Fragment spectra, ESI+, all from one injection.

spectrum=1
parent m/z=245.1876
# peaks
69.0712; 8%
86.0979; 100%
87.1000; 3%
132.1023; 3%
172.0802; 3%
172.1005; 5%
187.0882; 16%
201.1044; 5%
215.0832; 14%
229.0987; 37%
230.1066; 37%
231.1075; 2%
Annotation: C12H25N2O3+; most likely C12H24N2O3 as [M+H]+. No structure assigned. Much of the strong signal is not assigned to this ion. Elutes at 2.7 min.

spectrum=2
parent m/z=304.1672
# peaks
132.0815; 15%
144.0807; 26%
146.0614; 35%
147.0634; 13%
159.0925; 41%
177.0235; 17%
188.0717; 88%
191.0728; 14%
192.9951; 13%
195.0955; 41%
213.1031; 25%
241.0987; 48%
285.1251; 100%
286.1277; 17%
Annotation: Ion formula probably C16H22N3O3+. Elutes at 3.0 min.
Peak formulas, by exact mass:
241.0987 C14H13N2O2+ (C2H9NO lost)
213.1031 C13H13N2O+ (C3H9NO2 lost)
191.0728 C11H11O3+ (C5H11N3 lost)
188.0717 C11H10NO2+ (C5H12N2O lost)
159.0925 C10H11N2+ (C6H11NO3 lost)
146.0614 C9H8NO+ (C7H14N2O2 lost)
132.0815 C9H10N+ (C7H12N2O3 lost)

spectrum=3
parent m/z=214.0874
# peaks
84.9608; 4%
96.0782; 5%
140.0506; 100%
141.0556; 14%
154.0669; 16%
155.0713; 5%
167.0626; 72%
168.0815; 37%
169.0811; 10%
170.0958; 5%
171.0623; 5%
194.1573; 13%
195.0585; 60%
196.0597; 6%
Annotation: The ion is C13H12NO2+. Another ion of the same compound would help confirm this. Elutes at 2.8 min.

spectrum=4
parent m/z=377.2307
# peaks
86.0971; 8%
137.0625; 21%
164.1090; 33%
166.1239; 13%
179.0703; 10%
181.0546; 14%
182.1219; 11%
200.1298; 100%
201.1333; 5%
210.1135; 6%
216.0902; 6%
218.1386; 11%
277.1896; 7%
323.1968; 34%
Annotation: C17H33N2O7+; most likely C17H32N2O7 as [M+H]+. No structure assigned. Elutes at 2.8 min.
Peak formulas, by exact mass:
216.0902 C9H14NO5+ (C8H19NO2 lost)
200.1298 C10H18NO3+ (C7H15NO4 lost)
181.0546 C12H7NO+•
166.1239 C10H16NO+
164.1090 C10H14NO+
86.0971 C5H12N+

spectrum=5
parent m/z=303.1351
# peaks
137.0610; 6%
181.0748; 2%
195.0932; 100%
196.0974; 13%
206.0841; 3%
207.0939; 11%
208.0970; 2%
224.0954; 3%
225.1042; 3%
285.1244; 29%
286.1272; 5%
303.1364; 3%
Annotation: [M+H]+ of C16H18N2O4; best candidate, uncertain: Aspergillspin B, OCC(O)C(O)CC(O)c1nccc2c1[nH]c1ccccc12. Elutes at 2.7 min.
Possible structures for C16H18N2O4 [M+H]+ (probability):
Aspergillspin B, OCC(O)C(O)CC(O)c1nccc2c1[nH]c1ccccc12: 0.63
something else: 0.37
Peak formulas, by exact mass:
303.1364 precursor
285.1244 C16H17N2O3+ (H2O lost)
207.0939 C14H11N2+ (C2H8O4 lost)
195.0932 C13H11N2+ (C3H8O4 lost)
137.0610 C8H9O2+ (C8H10N2O2 lost)

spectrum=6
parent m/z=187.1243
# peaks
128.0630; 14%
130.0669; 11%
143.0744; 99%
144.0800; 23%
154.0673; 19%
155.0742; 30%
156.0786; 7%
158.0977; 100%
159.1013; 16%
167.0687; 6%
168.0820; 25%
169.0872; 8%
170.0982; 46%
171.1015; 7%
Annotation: [M+H]+ of C12H14N2; best candidate, uncertain: Tetrahydroharman, CC1NCCc2c1[nH]c1ccccc21. Elutes at 3.1 min.
Possible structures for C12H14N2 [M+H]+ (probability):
Tetrahydroharman, CC1NCCc2c1[nH]c1ccccc21: 0.63
1-methyl-2,3,4,5-tetrahydro-1H-pyrido[4,3-b]indole, CC1NCCc2[nH]c3ccccc3c21: 0.06
something else: 0.31
Peak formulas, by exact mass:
170.0982 C12H12N+ (NH3 lost)
158.0977 C11H12N+ (CH3N lost)
155.0742 C11H9N+•
143.0744 C10H9N+•
130.0669 C9H8N+ (C3H7N lost)
128.0630 C10H8+•

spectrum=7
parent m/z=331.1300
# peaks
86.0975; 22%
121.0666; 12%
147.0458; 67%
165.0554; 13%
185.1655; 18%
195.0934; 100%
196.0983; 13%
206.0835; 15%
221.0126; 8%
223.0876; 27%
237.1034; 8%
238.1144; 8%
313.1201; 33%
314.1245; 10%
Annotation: Neutral losses: H2O to 313.1201. Formula candidates: C17H19N2O5+ (71% of fragment height). The first would be C17H18N2O5 as [M+H]+. Assuming C17H19N2O5+: fragment formulas: 313.1201 C17H17N2O4+, 237.1034 C15H13N2O+, 223.0876 C14H11N2O+, 206.0835 C11H12NO3+, 195.0934 C13H11N2+, 165.0554 C9H9O3+, 147.0458 C9H7O2+, 121.0666 C8H9O+, 86.0975 C5H12N+. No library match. Elutes at 3.3 min.

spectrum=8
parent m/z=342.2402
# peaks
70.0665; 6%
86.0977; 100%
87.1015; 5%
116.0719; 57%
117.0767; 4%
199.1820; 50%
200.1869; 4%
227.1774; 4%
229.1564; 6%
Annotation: [M+H]+ of C17H31N3O4; a weak lead is Ile-Ile-Pro, CCC(C)C(N)C(=O)NC(C(=O)N1CCCC1C(=O)O)C(C)CC or something close to it. Elutes at 3.2 min.
Possible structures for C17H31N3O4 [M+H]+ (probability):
Ile-Ile-Pro, CCC(C)C(N)C(=O)NC(C(=O)N1CCCC1C(=O)O)C(C)CC: 0.25
Ile-Leu-Pro, CCC(C)C(N)C(=O)NC(CC(C)C)C(=O)N1CCCC1C(=O)O: 0.08
Leu-Ile-Pro, CCC(C)C(NC(=O)C(N)CC(C)C)C(=O)N1CCCC1C(=O)O: 0.05
Leu-Leu-Pro, CC(C)CC(N)C(=O)NC(CC(C)C)C(=O)N1CCCC1C(=O)O: 0.05
something else: 0.57
Peak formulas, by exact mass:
229.1564 C11H21N2O3+ (C6H11NO lost)
199.1820 C11H23N2O+ (C6H9NO3 lost)
116.0719 C5H10NO2+
86.0977 C5H12N+
70.0665 C4H8N+

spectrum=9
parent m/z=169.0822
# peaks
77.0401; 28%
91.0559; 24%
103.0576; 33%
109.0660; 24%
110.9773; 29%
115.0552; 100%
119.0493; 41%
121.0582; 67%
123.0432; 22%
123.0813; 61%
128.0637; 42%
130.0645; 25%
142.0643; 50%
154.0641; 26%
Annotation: Fragments with one fitting formula: 91.0559 C7H7+, 77.0401 C6H5+. Possible markers: 91.0559 (benzyl or tropylium). Formula: undetermined. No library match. Elutes at 3.2 min.

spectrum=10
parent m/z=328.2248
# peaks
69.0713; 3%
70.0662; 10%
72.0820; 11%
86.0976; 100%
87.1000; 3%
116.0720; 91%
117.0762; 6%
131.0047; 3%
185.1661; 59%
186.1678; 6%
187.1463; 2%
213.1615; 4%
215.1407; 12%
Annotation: [M+H]+ of C16H29N3O4; a weak lead is Leu-Val-Pro, CC(C)CC(N)C(=O)NC(C(=O)N1CCCC1C(=O)O)C(C)C or something close to it. Class: Carboxylic acids and derivatives. Elutes at 2.6 min.
Possible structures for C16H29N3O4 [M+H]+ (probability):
Ile-Val-Pro, CCC(C)C(N)C(=O)NC(C(=O)N1CCCC1C(=O)O)C(C)C: 0.10
Val-Ile-Pro, CCC(C)C(NC(=O)C(N)C(C)C)C(=O)N1CCCC1C(=O)O: 0.08
Leu-Val-Pro, CC(C)CC(N)C(=O)NC(C(=O)N1CCCC1C(=O)O)C(C)C: 0.06
Val-Leu-Pro, CC(C)CC(NC(=O)C(N)C(C)C)C(=O)N1CCCC1C(=O)O: 0.04
something else: 0.72
Peak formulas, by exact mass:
215.1407 C10H19N2O3+ (C6H11NO lost)
213.1615 C11H21N2O2+ (C5H9NO2 lost)
185.1661 C10H21N2O+ (C6H9NO3 lost)
116.0720 C5H10NO2+
86.0976 C5H12N+
72.0820 C4H10N+
70.0662 C4H8N+

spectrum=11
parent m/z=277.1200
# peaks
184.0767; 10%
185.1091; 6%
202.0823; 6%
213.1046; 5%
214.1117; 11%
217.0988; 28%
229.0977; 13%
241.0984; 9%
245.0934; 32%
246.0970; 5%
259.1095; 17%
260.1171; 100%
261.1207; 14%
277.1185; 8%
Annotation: [M+H]+ of C14H16N2O4; best candidate, uncertain: COc1ccc(-c2nc(C)c(C(C)=O)n2O)cc1OC. Elutes at 3.0 min.
Possible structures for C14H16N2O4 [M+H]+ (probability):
COc1ccc(-c2nc(C)c(C(C)=O)n2O)cc1OC: 0.63
CC1CN1C1=CC(=O)c2c(c(CO)c(CO)n2C)C1=O: 0.09
something else: 0.28
Peak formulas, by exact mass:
277.1185 precursor
260.1171 C14H16N2O3+•
259.1095 C14H15N2O3+ (H2O lost)
245.0934 C13H13N2O3+ (CH4O lost)
241.0984 C14H13N2O2+ (2 H2O lost)
229.0977 C13H13N2O2+ (CH4O2 lost)
217.0988 C12H13N2O2+ (C2H4O2 lost)
214.1117 C13H14N2O+•
213.1046 C13H13N2O+ (CH2O2 + H2O lost)
185.1091 C12H13N2+ (C2H4O4 lost)
184.0767 C12H10NO+ (C2H7NO3 lost)

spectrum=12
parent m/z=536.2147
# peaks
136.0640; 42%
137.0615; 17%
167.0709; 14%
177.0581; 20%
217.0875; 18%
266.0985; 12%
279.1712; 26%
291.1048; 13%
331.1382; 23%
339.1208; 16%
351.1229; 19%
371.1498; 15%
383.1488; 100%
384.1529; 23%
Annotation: Formula: undetermined. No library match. Elutes at 3.3 min.

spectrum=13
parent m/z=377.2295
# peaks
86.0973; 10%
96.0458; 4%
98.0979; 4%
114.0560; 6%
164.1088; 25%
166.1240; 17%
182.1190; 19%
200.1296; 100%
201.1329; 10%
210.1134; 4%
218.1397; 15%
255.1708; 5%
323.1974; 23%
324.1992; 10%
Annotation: C17H33N2O7+; most likely C17H32N2O7 as [M+H]+. No structure assigned. Elutes at 3.1 min.
Peak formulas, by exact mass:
218.1397 C10H20NO4+ (C7H13NO3 lost)
200.1296 C10H18NO3+ (C7H15NO4 lost)
182.1190 C10H16NO2+ (C7H17NO5 lost)
166.1240 C10H16NO+
164.1088 C10H14NO+
114.0560 C5H8NO2+
96.0458 C5H6NO+
86.0973 C5H12N+

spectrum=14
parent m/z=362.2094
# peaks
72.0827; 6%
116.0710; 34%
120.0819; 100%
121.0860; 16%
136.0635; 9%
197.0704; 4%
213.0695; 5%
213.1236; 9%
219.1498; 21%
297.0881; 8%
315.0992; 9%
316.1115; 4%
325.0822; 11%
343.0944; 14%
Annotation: [M+H]+ of C19H27N3O4; a weak lead is Phe-Val-Pro, CC(C)C(NC(=O)C(N)Cc1ccccc1)C(=O)N1CCCC1C(=O)O or something close to it. Class: Carboxylic acids and derivatives. Elutes at 3.3 min.
Possible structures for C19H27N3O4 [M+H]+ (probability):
Phe-Val-Pro, CC(C)C(NC(=O)C(N)Cc1ccccc1)C(=O)N1CCCC1C(=O)O: 0.52
Val-Phe-Pro, CC(C)C(N)C(=O)NC(Cc1ccccc1)C(=O)N1CCCC1C(=O)O: 0.04
something else: 0.44
Peak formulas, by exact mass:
219.1498 C13H19N2O+ (C6H9NO3 lost)
120.0819 C8H10N+
116.0710 C5H10NO2+

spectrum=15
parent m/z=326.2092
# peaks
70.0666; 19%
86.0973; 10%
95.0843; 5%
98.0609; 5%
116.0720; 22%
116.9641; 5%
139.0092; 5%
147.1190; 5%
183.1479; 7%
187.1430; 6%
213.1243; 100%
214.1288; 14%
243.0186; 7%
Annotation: [M+H]+ of C16H27N3O4; a weak lead is Ile-Pro-Pro, CCC(C)C(N)C(=O)N1CCCC1C(=O)N1CCCC1C(=O)O or something close to it. Class: Polypeptides. Elutes at 2.0 min.
Possible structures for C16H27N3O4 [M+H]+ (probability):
Ile-Pro-Pro, CCC(C)C(N)C(=O)N1CCCC1C(=O)N1CCCC1C(=O)O: 0.18
Leu-Pro-Pro, CC(C)CC(N)C(=O)N1CCCC1C(=O)N1CCCC1C(=O)O: 0.18
something else: 0.64
Peak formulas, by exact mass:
213.1243 C10H17N2O3+ (C6H11NO lost)
147.1190 C11H15+ (C5H13N3O4 lost)
116.0720 C5H10NO2+
98.0609 C5H8NO+
86.0973 C5H12N+
70.0666 C4H8N+

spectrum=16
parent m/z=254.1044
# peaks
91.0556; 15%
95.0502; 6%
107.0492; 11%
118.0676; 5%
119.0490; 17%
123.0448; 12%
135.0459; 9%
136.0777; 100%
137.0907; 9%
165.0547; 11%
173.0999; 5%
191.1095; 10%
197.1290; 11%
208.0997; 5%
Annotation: [M+H]+ of C12H15NO5; best candidate, uncertain: N-Lactoyl-tyrosine (N-Lac-Tyr), CC(O)C(=O)NC(Cc1ccc(O)cc1)C(=O)O. Elutes at 1.8 min.
Possible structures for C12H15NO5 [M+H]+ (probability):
N-Lactoyl-tyrosine (N-Lac-Tyr), CC(O)C(=O)NC(Cc1ccc(O)cc1)C(=O)O: 0.64
something else: 0.36
Peak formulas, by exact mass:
208.0997 C11H14NO3+ (CH2O2 lost)
136.0777 C8H10NO+ (C4H6O4 lost)
135.0459 C8H7O2+ (C4H9NO3 lost)
123.0448 C7H7O2+ (C5H9NO3 lost)
107.0492 C7H7O+ (C5H9NO4 lost)
95.0502 C6H7O+ (C6H9NO4 lost)
91.0556 C7H7+ (C5H9NO5 lost)

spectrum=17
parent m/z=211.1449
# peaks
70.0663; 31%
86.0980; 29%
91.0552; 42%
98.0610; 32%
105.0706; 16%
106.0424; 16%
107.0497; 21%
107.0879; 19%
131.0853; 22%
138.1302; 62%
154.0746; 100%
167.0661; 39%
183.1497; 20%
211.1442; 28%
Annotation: Ion formula probably C11H19N2O2+. Elutes at 3.3 min.
Possible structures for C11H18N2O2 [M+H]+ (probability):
Cyclo(proline-leucine), CC(C)CC1NC(=O)C2CCCN2C1=O: 0.38
something else: 0.62
Peak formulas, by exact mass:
211.1442 precursor
183.1497 C10H19N2O+ (CO lost)
154.0746 C7H10N2O2+•
107.0497 C7H7O+ (C4H12N2O lost)
106.0424 C7H6O+•
105.0706 C8H9+ (C3H10N2O2 lost)
98.0610 C5H8NO+ (C6H11NO lost)
91.0552 C7H7+ (C4H12N2O2 lost)
86.0980 C5H12N+ (C6H7NO2 lost)
70.0663 C4H8N+ (C7H11NO2 lost)

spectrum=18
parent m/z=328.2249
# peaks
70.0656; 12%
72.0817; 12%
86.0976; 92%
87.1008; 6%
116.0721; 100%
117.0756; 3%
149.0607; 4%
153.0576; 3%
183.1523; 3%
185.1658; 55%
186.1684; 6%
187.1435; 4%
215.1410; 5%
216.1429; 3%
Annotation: [M+H]+ of C16H29N3O4; a weak lead is Leu-Val-Pro, CC(C)CC(N)C(=O)NC(C(=O)N1CCCC1C(=O)O)C(C)C or something close to it. Class: Carboxylic acids and derivatives. Elutes at 2.5 min.
Possible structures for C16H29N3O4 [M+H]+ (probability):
Ile-Val-Pro, CCC(C)C(N)C(=O)NC(C(=O)N1CCCC1C(=O)O)C(C)C: 0.10
Val-Ile-Pro, CCC(C)C(NC(=O)C(N)C(C)C)C(=O)N1CCCC1C(=O)O: 0.08
Leu-Val-Pro, CC(C)CC(N)C(=O)NC(C(=O)N1CCCC1C(=O)O)C(C)C: 0.06
Val-Leu-Pro, CC(C)CC(NC(=O)C(N)C(C)C)C(=O)N1CCCC1C(=O)O: 0.04
something else: 0.72
Peak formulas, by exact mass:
215.1410 C10H19N2O3+ (C6H11NO lost)
185.1658 C10H21N2O+ (C6H9NO3 lost)
116.0721 C5H10NO2+
86.0976 C5H12N+
72.0817 C4H10N+
70.0656 C4H8N+

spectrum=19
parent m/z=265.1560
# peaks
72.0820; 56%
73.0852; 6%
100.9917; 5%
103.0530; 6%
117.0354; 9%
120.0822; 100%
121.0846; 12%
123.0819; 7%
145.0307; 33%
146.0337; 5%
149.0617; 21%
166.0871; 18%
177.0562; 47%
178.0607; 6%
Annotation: [M+H]+ of C14H20N2O3, probably Feruloylputrescine, COc1cc(C=CC(=O)NCCCCN)ccc1O. Elutes at 2.2 min.
Possible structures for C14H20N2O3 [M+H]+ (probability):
Feruloylputrescine, COc1cc(C=CC(=O)NCCCCN)ccc1O: 0.86
something else: 0.14
Peak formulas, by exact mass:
177.0562 C10H9O3+ feruloyl acylium
166.0871 C9H12NO2+ (C5H9NO lost)
149.0617 C9H9O2+ from *C=Cc1ccc(O)c(OC)c1
145.0307 C9H5O2+ (C5H16N2O lost)
123.0819 C8H11O+ (C6H10N2O2 lost)
120.0822 C8H10N+ (C6H11NO3 lost)
117.0354 C8H5O+ (C6H16N2O2 lost)
72.0820 C4H10N+ from *CCCCN

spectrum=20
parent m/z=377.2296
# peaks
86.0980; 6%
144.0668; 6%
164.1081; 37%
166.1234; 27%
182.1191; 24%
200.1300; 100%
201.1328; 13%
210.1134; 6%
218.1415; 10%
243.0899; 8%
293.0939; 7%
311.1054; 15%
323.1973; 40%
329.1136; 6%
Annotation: C17H33N2O7+; most likely C17H32N2O7 as [M+H]+. No structure assigned. Elutes at 3.3 min.
Peak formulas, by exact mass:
218.1415 C10H20NO4+ (C7H13NO3 lost)
200.1300 C10H18NO3+ (C7H15NO4 lost)
182.1191 C10H16NO2+ (C7H17NO5 lost)
166.1234 C10H16NO+
164.1081 C10H14NO+
144.0668 C6H10NO3+
86.0980 C5H12N+

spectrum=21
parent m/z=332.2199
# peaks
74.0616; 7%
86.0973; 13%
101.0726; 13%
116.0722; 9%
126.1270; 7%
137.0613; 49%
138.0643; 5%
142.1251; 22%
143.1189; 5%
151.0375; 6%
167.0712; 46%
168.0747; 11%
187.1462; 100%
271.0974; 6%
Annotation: Fragments with one fitting formula: 142.1251 C8H16NO+, 116.0722 C5H10NO2+, 101.0726 C4H9N2O+, 86.0973 C5H12N+, 74.0616 C3H8NO+. Formula candidates: C15H30N3O5+ (87% of fragment height). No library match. Elutes at 2.2 min.

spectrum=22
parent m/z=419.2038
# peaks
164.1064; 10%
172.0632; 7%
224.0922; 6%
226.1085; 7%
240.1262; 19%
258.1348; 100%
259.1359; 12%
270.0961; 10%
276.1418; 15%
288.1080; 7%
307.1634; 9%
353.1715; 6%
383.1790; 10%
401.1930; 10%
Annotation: Formula candidates: C22H31N2O4S+ (95% of fragment height). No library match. Elutes at 2.4 min.

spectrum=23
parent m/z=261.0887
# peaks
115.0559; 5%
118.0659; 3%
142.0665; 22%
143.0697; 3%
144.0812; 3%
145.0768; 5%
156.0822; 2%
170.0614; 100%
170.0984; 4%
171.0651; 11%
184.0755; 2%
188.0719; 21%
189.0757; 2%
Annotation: [M+H]+ of C13H12N2O4; best candidate, uncertain: O=C(O)C1Cc2c([nH]c3ccccc23)C(C(=O)O)N1. Elutes at 1.8 min.
Possible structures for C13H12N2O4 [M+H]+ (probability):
O=C(O)C1Cc2c([nH]c3ccccc23)C(C(=O)O)N1: 0.59
something else: 0.41
Peak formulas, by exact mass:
188.0719 C11H10NO2+ (C2H3NO2 lost)
170.0614 C11H8NO+ (C2H5NO3 lost)
145.0768 C9H9N2+ (C4H4O4 lost)
142.0665 C10H8N+ (C3H5NO4 lost)
115.0559 C9H7+ (C4H6N2O4 lost)

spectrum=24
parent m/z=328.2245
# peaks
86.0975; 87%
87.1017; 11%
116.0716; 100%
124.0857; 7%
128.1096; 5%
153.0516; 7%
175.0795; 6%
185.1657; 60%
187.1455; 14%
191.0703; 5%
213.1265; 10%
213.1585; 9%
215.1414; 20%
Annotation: [M+H]+ of C16H29N3O4; a weak lead is Leu-Val-Pro, CC(C)CC(N)C(=O)NC(C(=O)N1CCCC1C(=O)O)C(C)C or something close to it. Class: Carboxylic acids and derivatives. Elutes at 2.5 min.
Possible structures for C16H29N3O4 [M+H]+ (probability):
Ile-Val-Pro, CCC(C)C(N)C(=O)NC(C(=O)N1CCCC1C(=O)O)C(C)C: 0.10
Val-Ile-Pro, CCC(C)C(NC(=O)C(N)C(C)C)C(=O)N1CCCC1C(=O)O: 0.08
Leu-Val-Pro, CC(C)CC(N)C(=O)NC(C(=O)N1CCCC1C(=O)O)C(C)C: 0.06
Val-Leu-Pro, CC(C)CC(NC(=O)C(N)C(C)C)C(=O)N1CCCC1C(=O)O: 0.04
something else: 0.72
Peak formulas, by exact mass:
215.1414 C10H19N2O3+ (C6H11NO lost)
213.1265 C10H17N2O3+ (C6H13NO lost)
187.1455 C9H19N2O2+ (C7H11NO2 lost)
185.1657 C10H21N2O+ (C6H9NO3 lost)
116.0716 C5H10NO2+
86.0975 C5H12N+

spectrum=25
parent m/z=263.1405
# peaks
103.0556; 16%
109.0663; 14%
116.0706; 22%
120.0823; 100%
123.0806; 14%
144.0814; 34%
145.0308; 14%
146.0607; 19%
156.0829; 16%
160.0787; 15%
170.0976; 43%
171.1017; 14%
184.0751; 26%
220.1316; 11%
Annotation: Ion formula probably C14H19N2O3+. Elutes at 2.7 min.
Peak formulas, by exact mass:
170.0976 C12H12N+ (C2H7NO3 lost)
156.0829 C11H10N+ (C3H9NO3 lost)
146.0607 C9H8NO+ (C5H11NO2 lost)
145.0308 C9H5O2+ (C5H14N2O lost)
144.0814 C10H10N+ (C4H9NO3 lost)
123.0806 C8H11O+ (C6H8N2O2 lost)
120.0823 C8H10N+ (C6H9NO3 lost)
116.0706 C5H10NO2+ (C9H9NO lost)
109.0663 C7H9O+ (C7H10N2O2 lost)
103.0556 C8H7+ (C6H12N2O3 lost)

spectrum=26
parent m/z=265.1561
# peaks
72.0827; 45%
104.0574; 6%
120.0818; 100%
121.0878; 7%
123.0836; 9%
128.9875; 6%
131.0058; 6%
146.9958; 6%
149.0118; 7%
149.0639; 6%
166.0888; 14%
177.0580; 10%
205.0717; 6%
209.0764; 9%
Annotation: [M+H]+ of C14H20N2O3, probably Feruloylputrescine, COc1cc(C=CC(=O)NCCCCN)ccc1O. Class: Cinnamic acids and derivatives. This scan alone may not settle the call. Elutes at 2.2 min.
Possible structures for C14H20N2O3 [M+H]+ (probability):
Feruloylputrescine, COc1cc(C=CC(=O)NCCCCN)ccc1O: 0.87
something else: 0.13
Peak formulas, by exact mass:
166.0888 C9H12NO2+ (C5H9NO lost)
120.0818 C8H10N+ (C6H11NO3 lost)

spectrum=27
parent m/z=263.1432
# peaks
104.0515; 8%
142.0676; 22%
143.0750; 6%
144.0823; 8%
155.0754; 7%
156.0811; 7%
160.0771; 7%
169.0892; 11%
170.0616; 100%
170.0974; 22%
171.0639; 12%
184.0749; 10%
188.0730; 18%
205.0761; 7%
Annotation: Fragments with one fitting formula: 142.0676 C10H8N+. Formula: undetermined. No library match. Elutes at 2.0 min.

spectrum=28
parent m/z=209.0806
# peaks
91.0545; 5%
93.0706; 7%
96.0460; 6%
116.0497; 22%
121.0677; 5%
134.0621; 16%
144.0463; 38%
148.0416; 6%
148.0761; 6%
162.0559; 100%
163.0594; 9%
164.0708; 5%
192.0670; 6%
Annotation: Fragments with one fitting formula: 93.0706 C7H9+. Formula: undetermined. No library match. Elutes at 1.9 min.

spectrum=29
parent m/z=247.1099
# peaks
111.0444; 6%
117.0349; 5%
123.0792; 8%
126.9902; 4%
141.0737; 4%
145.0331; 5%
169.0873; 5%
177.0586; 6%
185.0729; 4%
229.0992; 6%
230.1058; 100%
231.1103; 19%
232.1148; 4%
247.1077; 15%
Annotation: C13H15N2O3+; most likely C13H14N2O3 as [M+H]+. No structure assigned. Elutes at 2.4 min.
Possible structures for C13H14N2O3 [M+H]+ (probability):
CC(=O)c1c(C)n([O-])c2cc(C)c(C)cc2[n+]1=O: 0.04
COc1ccc(-c2nc(C)c(C(C)=O)n2O)cc1: 0.04
Cc1c(C)[n+](=O)c(-c2ccc(O)cc2)c(C)n1[O-] (in silico): 0.03
something else: 0.89
Peak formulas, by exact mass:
247.1077 precursor
230.1058 C13H14N2O2+•
229.0992 C13H13N2O2+ (H2O lost)
169.0873 C9H13O3+ (C4H2N2 lost)
117.0349 C8H5O+ (C5H10N2O2 lost)
111.0444 C6H7O2+ (C7H8N2O lost)

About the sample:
Sample origin: Zea mays
MS platform: maXis
Preparation in this study: Foodomics extraction protocol for silage samples; LC-MS on a maXis QTOF instrument.
Treatment: after ensiling
Material: corn silage
Title: Corn silage samples 2017-2018
Accession: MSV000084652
